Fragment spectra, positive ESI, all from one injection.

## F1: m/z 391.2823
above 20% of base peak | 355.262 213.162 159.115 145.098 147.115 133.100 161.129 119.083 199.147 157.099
Likely formula C24H38O4 ([M+H]+, ion C24H39O4+). Likely class: Steroids and steroid derivatives. This scan alone may not settle the call. Eluted at 5.4 min.
Structure candidates, most likely first: CC(CCC(=O)O)C1CCC2C3CC(=O)C4CC(O)CCC4(C)C3CCC12C as [M+H]+ 0.14; 3beta,7beta-Dihydroxychol-5-en-24-oic Acid, CC(CCC(=O)O)C1CCC2C3C(O)C=C4CC(O)CCC4(C)C3CCC12C as [M+H]+ 0.06; Muricholic acid, CC(CCC(=O)O)C1CCC2C3C(O)C(O)C4CC(O)CCC4(C)C3CCC12C as [M+H-H2O]+ 0.04; 12alpha-hydroxy-3-oxo-5beta-cholan-24-oate, CC(CCC(=O)O)C1CCC2C3CCC4CC(=O)CCC4(C)C3CC(O)C12C as [M+H]+ 0.03; other 0.73
Annotated peaks: 355.262: C24H35O2+ loss of 2 H2O; 213.162: C16H21+ loss of C8H18O4; 199.147: C15H19+ loss of C9H20O4; 161.129: C12H17+; 159.115: C12H15+; 157.099: C12H13+; 147.115: C11H15+; 145.098: C11H13+; 133.100: C10H13+; 119.083: C9H11+

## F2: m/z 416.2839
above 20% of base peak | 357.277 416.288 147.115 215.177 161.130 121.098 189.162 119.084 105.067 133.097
Likely Deoxycholic acid, CC(CCC(=O)O)C1CCC2C3CCC4CC(O)CCC4(C)C3CC(O)C12C or a close isomer (C24H40O4, [M+Na]+). Likely class: Steroids and steroid derivatives. What was isolated is the M+1 isotope of that ion. Eluted at 6.2 min.

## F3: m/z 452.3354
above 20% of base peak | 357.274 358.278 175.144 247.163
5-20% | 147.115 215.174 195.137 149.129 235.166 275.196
Likely formula C26H42O5 ([M+NH4]+, ion C26H46NO5+). Likely class: Steroids and steroid derivatives. Eluted at 6.3 min.
Structure candidates for C26H42O5 [M+NH4]+, most likely first: CC(=O)OC1CCC2(C)C(C1)CC(O)C1C2CCC2(C)C(C(C)CCC(=O)O)CCC12 0.16; CC(=O)OC1CC2CC(O)CCC2(C)C2CCC3(C)C(C(C)CCC(=O)O)CCC3C12 0.16; CC(=O)OC1CC2C(CCC3CC(O)CCC32C)C2CCC(C(C)CCC(=O)O)C12C 0.06; CC(=O)OC1CCC2(C)C3CCC4(C)C(C(C)CCC(=O)O)CCC4C3CCC2(O)C1 0.04; other 0.58
Annotated peaks: 357.274: C24H37O2+ loss of C2H9NO3; 275.196: C18H27O2+ loss of C8H19NO3; 235.166: C15H23O2+; 195.137: C12H19O2+; 149.129: C11H17+; 147.115: C11H15+

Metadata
Organism: Mus musculus
MS platform: maXis
Preparation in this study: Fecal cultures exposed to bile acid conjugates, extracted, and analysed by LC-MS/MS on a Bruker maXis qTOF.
This injection: material: fecal culture; method: LC-MS maXis; treatment: Gly-conjugated bile acid; dose: 5 uM
Data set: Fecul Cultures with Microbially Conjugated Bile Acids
